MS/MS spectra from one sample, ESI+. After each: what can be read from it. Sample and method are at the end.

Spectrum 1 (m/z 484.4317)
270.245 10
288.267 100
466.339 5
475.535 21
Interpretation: Tentative composition C29H58NO4+. A better scan would help confirm this. RT = 1484 s

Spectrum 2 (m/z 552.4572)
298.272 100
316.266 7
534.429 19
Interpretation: Tentative formulas, best first: C33H62NO5+ (41% of fragment height). RT = 1485 s

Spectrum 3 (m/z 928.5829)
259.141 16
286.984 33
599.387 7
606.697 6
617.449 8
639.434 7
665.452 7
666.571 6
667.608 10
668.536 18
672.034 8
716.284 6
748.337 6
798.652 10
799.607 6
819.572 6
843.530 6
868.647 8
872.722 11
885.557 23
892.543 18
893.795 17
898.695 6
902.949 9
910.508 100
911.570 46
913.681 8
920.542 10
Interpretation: Tentative composition C49H87NO13P+. A better scan would help confirm this. RT = 1487 s

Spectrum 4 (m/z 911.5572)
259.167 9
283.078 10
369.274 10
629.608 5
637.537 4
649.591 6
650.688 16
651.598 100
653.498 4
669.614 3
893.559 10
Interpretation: Tentative composition C49H84O13P+. A better scan would help confirm this. RT = 1493 s

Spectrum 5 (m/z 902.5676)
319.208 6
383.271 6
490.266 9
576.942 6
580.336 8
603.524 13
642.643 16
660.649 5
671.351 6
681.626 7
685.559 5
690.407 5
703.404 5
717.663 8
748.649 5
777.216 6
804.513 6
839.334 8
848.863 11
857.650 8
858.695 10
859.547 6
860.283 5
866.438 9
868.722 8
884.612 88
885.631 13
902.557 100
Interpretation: Tentative composition C47H85NO13P+. This ion alone may not settle the call. Some main peaks are unassigned, so the spectrum may be mixed. RT = 1501 s

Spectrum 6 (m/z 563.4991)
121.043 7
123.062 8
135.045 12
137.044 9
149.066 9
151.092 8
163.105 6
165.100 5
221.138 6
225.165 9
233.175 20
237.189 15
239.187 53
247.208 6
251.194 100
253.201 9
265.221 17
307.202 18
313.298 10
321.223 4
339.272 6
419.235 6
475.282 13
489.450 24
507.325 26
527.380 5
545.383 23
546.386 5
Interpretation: Ion formula C36H67O4+; adduct and structure open. A better scan would help confirm this. RT = 1503 s

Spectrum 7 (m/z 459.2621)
291.076 10 C15H16O4P+
347.138 57 C19H24O4P+
403.200 100 C23H32O4P+ loss of C4H8
459.261 6 C27H40O4P+ (precursor)
Interpretation: Tentative composition C27H40O4P+. Estimated probability 0.54. RT = 1506 s

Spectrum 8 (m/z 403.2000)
197.035 24 C9H10O3P+
215.045 3
291.076 100 C15H16O4P+
347.138 81 C19H24O4P+ loss of C4H8
403.200 22 C23H32O4P+ (precursor)
Interpretation: Tentative composition C23H32O4P+. Estimated probability 0.60. RT = 1507 s.
Chance of each structure for C23H31O4P [M+H]+: Cc1cc2c(c(C(C)(C)C)c1)OP(=O)(O)Oc1c(cc(C)cc1C(C)(C)C)C2 0.31; other 0.69

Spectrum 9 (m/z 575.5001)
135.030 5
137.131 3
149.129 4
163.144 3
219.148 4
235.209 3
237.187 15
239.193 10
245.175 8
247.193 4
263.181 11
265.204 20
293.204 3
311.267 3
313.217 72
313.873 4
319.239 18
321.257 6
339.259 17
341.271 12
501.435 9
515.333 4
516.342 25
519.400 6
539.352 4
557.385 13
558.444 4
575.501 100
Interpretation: Tentative composition C37H67O4+. A better scan would help confirm this. RT = 1514 s

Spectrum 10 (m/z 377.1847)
105.998 5
189.017 5
204.103 5
265.061 100 C13H14O4P+
321.123 74 C17H22O4P+ loss of C4H8
377.183 21 C21H30O4P+ (precursor)
Interpretation: Ion C21H30O4P+, likely [M+H]+ of C21H29O4P; structure open. Estimated probability 0.72. RT = 1518 s.
Chance of each structure for C21H29O4P [M+H]+: Cc1ccccc1-c1ccc(OP(=O)(O)O)c(C(C)(C)C)c1C(C)(C)C 0.07; CCC(C)(C)c1ccc(OP(=O)(O)Oc2ccc(C(C)(C)C)cc2)cc1 0.05; Cc1ccc(-c2ccc(OP(=O)(O)O)c(C(C)(C)C)c2C(C)(C)C)cc1 0.04; other 0.84

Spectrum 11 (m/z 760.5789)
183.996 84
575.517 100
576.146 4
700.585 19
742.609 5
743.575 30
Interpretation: Tentative composition C42H83NO8P+. A better scan would help confirm this. RT = 1519 s

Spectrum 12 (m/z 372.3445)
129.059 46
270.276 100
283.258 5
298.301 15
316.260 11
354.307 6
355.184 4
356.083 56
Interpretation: Tentative composition C22H46NO3+. A better scan would help confirm this. Some main peaks are unassigned, so the spectrum may be mixed. RT = 1520 s

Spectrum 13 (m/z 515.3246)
113.988 4
153.076 5
199.014 4
231.916 6
296.793 4
347.138 23 C19H24O4P+
403.200 100 C23H32O4P+
415.825 4
459.263 26 C27H40O4P+ loss of C4H8
464.405 4
Interpretation: Ion C31H48O4P+, likely [M+H]+ of C31H47O4P; structure open. Estimated probability 0.84. RT = 1522 s

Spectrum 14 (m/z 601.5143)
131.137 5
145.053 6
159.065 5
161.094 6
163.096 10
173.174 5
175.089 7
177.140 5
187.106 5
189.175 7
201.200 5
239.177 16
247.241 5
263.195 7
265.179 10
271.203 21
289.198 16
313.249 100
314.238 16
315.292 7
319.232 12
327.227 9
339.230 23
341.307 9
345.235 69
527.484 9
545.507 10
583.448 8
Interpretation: Tentative composition C39H69O4+. Some main peaks are unassigned, so the spectrum may be mixed. RT = 1527 s

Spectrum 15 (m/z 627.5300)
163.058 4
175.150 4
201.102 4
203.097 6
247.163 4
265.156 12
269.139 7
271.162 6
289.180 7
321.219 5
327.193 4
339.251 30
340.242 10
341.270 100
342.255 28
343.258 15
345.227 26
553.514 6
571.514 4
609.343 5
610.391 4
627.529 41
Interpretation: Ion formula C41H71O4+; adduct and structure open. A better scan would help confirm this. RT = 1527 s

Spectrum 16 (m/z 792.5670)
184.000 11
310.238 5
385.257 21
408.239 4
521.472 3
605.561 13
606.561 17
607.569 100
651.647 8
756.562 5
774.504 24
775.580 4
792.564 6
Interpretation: Tentative composition C42H83NO10P+. RT = 1534 s

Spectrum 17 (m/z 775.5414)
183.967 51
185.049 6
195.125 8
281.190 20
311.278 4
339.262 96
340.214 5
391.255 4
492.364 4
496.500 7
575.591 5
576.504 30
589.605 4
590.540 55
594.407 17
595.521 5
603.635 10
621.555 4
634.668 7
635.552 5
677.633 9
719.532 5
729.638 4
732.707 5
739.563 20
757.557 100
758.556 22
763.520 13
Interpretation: Tentative composition C42H80O10P+. A better scan would help confirm this. Some main peaks are unassigned, so the spectrum may be mixed. RT = 1537 s

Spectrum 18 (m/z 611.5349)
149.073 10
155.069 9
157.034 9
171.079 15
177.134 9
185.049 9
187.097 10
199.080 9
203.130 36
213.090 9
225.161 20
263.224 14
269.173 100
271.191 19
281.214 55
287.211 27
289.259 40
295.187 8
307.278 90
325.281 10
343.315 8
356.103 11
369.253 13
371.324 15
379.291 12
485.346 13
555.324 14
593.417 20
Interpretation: Tentative composition C41H71O3+. Some main peaks are unassigned, so the spectrum may be mixed. RT = 1539 s

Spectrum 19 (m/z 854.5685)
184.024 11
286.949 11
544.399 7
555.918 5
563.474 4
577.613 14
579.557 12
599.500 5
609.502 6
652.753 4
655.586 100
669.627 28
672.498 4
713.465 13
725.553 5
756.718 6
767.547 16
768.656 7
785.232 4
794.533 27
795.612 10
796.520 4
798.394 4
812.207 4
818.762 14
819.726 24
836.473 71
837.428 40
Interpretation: Tentative composition C43H85NO13P+. A better scan would help confirm this. RT = 1539 s

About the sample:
Species: Homo sapiens
Instrument: LTQ Orbitrap Velos
Preparation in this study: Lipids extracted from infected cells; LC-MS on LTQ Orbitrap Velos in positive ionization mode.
Strain: 2B4
Method: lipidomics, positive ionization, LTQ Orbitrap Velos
Treatment: icSARS-CoV delta ORF6 mutant infection
Material: cells
Time: 36 h post-infection
Dose: MOI 5
Study: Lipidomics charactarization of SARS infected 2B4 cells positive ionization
Tags: proteomics
Repository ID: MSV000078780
